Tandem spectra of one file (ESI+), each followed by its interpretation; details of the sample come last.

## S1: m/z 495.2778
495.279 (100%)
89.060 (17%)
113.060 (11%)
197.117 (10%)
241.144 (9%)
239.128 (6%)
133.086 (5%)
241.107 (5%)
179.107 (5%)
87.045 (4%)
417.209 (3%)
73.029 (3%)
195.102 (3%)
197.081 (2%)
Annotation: Small ions: 113.060 C6H9O2+, 89.060 C4H9O2+, 87.045 C4H7O2+, 73.029 C3H5O2+. RT 229 s.

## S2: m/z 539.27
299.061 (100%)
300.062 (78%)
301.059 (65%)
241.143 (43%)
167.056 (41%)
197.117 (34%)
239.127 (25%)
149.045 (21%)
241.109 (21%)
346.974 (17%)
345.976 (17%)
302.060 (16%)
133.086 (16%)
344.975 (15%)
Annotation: No annotation. RT 231 s.

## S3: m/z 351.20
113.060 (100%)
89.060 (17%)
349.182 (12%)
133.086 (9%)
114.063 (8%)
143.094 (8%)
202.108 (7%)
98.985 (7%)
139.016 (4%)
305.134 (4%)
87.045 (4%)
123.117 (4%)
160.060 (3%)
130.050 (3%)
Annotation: Small ions: 113.060 C6H9O2+, 89.060 C4H9O2+. RT 231 s.

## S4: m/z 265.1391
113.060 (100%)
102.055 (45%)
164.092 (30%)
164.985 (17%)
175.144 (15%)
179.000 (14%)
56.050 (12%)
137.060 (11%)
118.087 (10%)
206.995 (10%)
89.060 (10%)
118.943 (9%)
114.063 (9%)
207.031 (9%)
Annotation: Small ions: 118.087 C5H12NO2+, 113.060 C6H9O2+, 102.055 C4H8NO2+, 89.060 C4H9O2+, 56.050 C3H6N+. RT 231 s.

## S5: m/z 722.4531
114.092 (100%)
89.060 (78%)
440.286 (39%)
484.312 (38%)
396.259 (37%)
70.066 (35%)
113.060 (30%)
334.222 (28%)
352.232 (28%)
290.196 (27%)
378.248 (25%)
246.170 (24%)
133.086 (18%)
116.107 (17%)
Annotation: Small ions: 116.107 C6H14NO+, 114.092 C6H12NO+, 113.060 C6H9O2+, 89.060 C4H9O2+, 70.066 C4H8N+. RT 232 s.

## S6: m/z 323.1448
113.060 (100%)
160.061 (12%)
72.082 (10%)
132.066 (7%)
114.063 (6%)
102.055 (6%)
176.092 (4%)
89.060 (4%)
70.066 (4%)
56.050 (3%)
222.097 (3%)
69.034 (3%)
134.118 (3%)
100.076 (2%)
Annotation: Small ions: 132.066 C5H10NO3+, 113.060 C6H9O2+, 102.055 C4H8NO2+, 72.082 C4H10N+. RT 233 s.

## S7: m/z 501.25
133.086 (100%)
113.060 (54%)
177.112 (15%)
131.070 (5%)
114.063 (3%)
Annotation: Small ions: 113.060 C6H9O2+. RT 231 s.

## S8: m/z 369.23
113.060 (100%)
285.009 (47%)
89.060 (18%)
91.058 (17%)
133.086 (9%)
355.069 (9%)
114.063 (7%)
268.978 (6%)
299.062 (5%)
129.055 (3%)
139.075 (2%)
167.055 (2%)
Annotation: Reads as metal adduct ion. RT 231 s.

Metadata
Organism or sample type: Theonella swinhoei
Acquired on: Q Exactive
Preparation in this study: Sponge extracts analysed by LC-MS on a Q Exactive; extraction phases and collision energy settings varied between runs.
Project: Theonella swinhoei (white chemotype)
